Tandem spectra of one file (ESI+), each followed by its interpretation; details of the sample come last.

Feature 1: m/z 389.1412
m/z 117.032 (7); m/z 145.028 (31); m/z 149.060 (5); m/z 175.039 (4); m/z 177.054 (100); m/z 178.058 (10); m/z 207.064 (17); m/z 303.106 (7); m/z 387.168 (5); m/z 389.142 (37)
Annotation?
Ion formula probably C15H26NaO10+. RT = 1.6 min

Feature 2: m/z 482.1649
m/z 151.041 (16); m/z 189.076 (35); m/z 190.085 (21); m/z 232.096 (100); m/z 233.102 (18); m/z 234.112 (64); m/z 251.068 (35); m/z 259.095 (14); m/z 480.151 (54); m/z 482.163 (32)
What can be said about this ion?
No confident match or formula. RT = 1.6 min

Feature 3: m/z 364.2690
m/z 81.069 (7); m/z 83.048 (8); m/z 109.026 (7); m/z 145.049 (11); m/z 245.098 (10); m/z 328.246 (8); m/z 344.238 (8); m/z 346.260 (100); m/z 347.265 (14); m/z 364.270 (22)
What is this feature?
Ion formula probably C18H38NO6+. A better scan would help confirm this. RT = 1.6 min

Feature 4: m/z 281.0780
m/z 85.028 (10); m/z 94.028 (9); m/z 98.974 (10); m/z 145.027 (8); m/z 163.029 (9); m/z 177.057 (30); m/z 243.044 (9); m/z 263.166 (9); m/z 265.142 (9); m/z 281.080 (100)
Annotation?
Fragments with one fitting formula: 85.028 C4H5O2+. RT = 1.6 min

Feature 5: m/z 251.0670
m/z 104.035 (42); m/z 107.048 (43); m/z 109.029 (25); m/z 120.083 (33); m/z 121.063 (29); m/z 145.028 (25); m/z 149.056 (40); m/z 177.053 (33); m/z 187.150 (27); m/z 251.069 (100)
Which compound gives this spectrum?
Fragments with one fitting formula: 109.029 C6H5O2+. RT = 1.6 min

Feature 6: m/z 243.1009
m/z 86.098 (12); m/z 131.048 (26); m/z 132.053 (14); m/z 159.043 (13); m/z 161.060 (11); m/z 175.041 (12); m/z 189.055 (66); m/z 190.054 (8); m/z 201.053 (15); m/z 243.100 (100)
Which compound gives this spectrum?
Losses from the precursor: C3H6 to 201.053. RT = 1.7 min

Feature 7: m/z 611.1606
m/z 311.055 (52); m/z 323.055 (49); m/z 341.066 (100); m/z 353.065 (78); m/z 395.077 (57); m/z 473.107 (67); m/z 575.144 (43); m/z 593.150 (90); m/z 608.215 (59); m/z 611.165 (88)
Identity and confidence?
Losses from the precursor: H2O to 593.150. RT = 1.7 min

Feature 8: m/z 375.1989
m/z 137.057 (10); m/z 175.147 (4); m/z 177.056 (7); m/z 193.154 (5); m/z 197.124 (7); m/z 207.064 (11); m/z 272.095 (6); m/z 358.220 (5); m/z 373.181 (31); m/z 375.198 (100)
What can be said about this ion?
Ion formula probably C16H32NaO8+. This ion alone may not settle the call. RT = 1.7 min

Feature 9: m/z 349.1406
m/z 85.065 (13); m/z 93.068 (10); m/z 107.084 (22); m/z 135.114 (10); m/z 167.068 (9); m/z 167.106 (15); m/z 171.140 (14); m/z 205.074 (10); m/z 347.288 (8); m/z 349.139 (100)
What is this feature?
Ion formula probably C20H22NaO4+. RT = 1.7 min

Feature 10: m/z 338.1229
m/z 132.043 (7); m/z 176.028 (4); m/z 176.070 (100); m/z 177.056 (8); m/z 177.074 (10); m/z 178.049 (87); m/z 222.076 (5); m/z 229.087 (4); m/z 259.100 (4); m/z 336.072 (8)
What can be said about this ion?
Losses from the precursor: C6H10O5 to 176.070. Ion formula probably C16H20NO7+. A better scan would help confirm this. RT = 1.7 min

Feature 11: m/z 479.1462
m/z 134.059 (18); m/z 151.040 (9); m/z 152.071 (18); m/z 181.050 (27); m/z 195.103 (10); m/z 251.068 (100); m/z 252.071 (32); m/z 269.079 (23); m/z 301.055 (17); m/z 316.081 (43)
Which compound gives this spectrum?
Ion formula probably C28H24NaO6+. RT = 1.8 min

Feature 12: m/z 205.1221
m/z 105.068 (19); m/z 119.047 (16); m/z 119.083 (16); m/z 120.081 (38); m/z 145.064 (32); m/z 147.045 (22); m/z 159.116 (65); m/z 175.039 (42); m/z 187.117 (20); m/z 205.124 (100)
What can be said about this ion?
Losses from the precursor: CH2O2 to 159.116. Fragments with one fitting formula: 159.116 C12H15+. RT = 1.8 min

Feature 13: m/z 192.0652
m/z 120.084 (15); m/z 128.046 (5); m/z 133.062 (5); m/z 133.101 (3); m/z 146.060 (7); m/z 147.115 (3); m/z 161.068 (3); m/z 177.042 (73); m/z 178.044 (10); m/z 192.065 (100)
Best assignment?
Likely formula C10H9NO3 ([M+H]+, ion C10H10NO3+). RT = 1.8 min.
Structure candidates for C10H9NO3 [M+H]+, most likely first: 7-hydroxy-6-methoxy-1H-quinolin-2-one, COc1cc2ccc(O)nc2cc1O (0.08); 4-hydroxy-8-methoxy-1H-quinolin-2-one, COc1cccc2c(O)cc(=O)[nH]c12 (0.05); none of these (0.87)

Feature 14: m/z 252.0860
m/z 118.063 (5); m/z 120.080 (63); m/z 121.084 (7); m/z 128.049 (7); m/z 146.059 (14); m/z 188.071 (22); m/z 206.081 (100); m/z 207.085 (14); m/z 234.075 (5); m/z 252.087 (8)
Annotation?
Losses from the precursor: CH2O2 to 206.081. Peaks explained: 206.081 C11H12NO3+, 146.059 C9H8NO+, 120.080 C8H10N+. Likely n-carboxyacetyl-d-phenylalanine, O=C(O)CC(=O)NC(Cc1ccccc1)C(=O)O (C12H13NO5, [M+H]+). Class: Carboxylic acids and derivatives. RT = 1.9 min.
Structure candidates for C12H13NO5 [M+H]+, most likely first: n-carboxyacetyl-d-phenylalanine, O=C(O)CC(=O)NC(Cc1ccccc1)C(=O)O (0.74); none of these (0.26)

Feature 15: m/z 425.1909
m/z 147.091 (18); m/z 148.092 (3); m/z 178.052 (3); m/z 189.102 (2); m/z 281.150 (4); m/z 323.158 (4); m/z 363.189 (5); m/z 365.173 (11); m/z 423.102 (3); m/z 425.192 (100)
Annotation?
Fragments with one fitting formula: 147.091 C9H11N2+. RT = 1.9 min

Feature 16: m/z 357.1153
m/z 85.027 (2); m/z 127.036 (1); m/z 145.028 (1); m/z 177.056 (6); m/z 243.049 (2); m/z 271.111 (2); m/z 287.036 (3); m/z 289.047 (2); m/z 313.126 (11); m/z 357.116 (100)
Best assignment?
Losses from the precursor: CO2 to 313.126. Ion formula probably C14H22NaO9+. RT = 1.9 min

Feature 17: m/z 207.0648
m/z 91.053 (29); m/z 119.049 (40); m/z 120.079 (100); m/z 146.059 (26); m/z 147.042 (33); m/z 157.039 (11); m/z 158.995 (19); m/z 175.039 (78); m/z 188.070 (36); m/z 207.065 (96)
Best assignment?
Losses from the precursor: CH4O to 175.039. RT = 1.9 min

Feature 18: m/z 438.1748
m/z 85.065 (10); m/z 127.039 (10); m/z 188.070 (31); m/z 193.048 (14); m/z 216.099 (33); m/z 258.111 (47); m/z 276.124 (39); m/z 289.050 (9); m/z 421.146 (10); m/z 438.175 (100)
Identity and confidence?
Losses from the precursor: NH3 to 421.146, C6H10O5 to 276.124, C6H12O6 to 258.111. Ion formula C21H28NO9+; adduct and structure open. A better scan would help confirm this. RT = 1.9 min

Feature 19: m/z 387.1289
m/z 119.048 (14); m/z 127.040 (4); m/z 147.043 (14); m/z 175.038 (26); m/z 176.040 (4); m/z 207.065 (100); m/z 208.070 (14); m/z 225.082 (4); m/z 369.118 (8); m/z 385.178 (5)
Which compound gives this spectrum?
Losses from the precursor: C6H12O6 to 207.065. Likely Sinapoylhexoside, COc1cc(C=CC(=O)OC2OC(CO)C(O)C(O)C2O)cc(OC)c1O or a close isomer (C17H22O10, [M+H]+). Class: Cinnamic acids and derivatives. RT = 1.9 min.
Structure candidates for C17H22O10 [M+H]+, most likely first: COc1cc(C=CC(=O)OCC2OC(O)C(O)C(O)C2O)cc(OC)c1O (0.11); Sinapoylhexoside, COc1cc(C=CC(=O)OC2OC(CO)C(O)C(O)C2O)cc(OC)c1O (0.10); none of these (0.79)

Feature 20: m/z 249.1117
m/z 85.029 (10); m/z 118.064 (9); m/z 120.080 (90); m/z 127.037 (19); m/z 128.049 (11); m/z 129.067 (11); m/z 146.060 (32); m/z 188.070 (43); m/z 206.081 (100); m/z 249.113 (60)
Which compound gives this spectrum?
Fragments with one fitting formula: 128.049 C9H6N+, 120.080 C8H10N+, 85.029 C4H5O2+. Commonly read as 120.080 (phenylalanine immonium), though other structures fit. RT = 1.9 min

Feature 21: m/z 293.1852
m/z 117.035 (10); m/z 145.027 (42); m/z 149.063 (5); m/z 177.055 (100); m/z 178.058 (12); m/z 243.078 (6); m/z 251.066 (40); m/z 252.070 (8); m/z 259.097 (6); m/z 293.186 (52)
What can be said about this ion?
Likely formula C16H24N2O3 ([M+H]+, ion C16H25N2O3+). Class: Cinnamic acids and derivatives. A better scan would help confirm this. RT = 1.9 min.
Structure candidates for C16H24N2O3 [M+H]+, most likely first: COc1cc(C=CC(=O)NCCCCCCN)ccc1O (in silico) (0.06); CNCCCCCNC(=O)C=Cc1ccc(O)c(OC)c1 (in silico) (0.04); none of these (0.90)

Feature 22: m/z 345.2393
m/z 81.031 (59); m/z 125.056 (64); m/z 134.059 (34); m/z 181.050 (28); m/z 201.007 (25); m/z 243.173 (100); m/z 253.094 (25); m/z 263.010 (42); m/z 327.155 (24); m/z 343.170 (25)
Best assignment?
Ion formula probably C20H34NaO3+. Much of the strong signal is not assigned to this ion. RT = 1.9 min

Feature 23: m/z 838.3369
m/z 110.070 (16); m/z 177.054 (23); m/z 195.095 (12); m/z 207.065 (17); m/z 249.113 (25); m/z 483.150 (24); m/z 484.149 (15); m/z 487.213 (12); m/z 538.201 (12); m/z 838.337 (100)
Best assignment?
Fragments with one fitting formula: 110.070 C5H8N3+. Commonly read as 110.070 (histidine immonium), though other structures fit. RT = 2.0 min

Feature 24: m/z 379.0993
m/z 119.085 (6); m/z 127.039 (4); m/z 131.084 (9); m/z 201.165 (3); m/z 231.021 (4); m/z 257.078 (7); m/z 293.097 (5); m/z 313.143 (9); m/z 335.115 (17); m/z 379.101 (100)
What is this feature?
Losses from the precursor: C3H2O3 to 293.097. Ion formula probably C16H20NaO9+. A better scan would help confirm this. RT = 2.1 min

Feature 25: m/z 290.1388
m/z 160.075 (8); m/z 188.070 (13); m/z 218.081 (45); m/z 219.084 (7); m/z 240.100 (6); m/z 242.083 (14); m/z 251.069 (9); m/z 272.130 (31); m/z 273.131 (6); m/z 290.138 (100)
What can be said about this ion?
Ion formula probably C16H20NO4+. A better scan would help confirm this. RT = 2.1 min

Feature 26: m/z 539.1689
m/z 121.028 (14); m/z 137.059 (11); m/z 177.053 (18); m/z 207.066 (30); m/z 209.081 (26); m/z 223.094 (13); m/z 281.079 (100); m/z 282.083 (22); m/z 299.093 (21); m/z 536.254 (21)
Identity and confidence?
Ion formula probably C30H28NaO8+. RT = 2.1 min

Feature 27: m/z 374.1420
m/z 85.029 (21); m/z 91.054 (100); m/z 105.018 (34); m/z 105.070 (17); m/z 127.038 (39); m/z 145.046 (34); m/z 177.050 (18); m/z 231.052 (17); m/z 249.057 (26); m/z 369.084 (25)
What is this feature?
Likely formula C16H20O9 ([M+NH4]+, ion C16H24NO9+). A better scan would help confirm this. RT = 2.1 min.
Structure candidates for C16H20O9 [M+NH4]+, most likely first: O=C(O)CC(=O)OCC1OC(OCc2ccccc2)C(O)C(O)C1O (0.10); none of these (0.90)

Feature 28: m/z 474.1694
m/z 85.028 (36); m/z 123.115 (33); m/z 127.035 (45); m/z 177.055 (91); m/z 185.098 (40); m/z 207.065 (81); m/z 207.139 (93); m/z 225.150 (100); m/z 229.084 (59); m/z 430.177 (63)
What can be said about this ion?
Losses from the precursor: CO2 to 430.177. Fragments with one fitting formula: 85.028 C4H5O2+. RT = 2.1 min

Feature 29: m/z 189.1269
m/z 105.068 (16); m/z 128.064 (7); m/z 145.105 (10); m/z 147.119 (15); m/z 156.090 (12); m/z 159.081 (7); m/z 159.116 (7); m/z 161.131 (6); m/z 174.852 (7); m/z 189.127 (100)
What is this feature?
Losses from the precursor: CO to 161.131, CH2O to 159.116. Ion formula C13H17O+; adduct and structure open. RT = 2.2 min

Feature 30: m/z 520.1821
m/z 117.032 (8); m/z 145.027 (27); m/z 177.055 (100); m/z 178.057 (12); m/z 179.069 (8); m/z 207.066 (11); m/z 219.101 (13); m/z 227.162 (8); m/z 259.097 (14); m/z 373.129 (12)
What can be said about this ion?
Ion formula probably C25H30NO11+. A better scan would help confirm this. RT = 2.2 min

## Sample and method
Organism or sample type: Citrus sinensis
Instrument: maXis 4G
Preparation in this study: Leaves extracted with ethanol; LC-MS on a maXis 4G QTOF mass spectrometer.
Method: maXis 4G LC-MS
Extract: ethanol
Material: leaf
Dataset: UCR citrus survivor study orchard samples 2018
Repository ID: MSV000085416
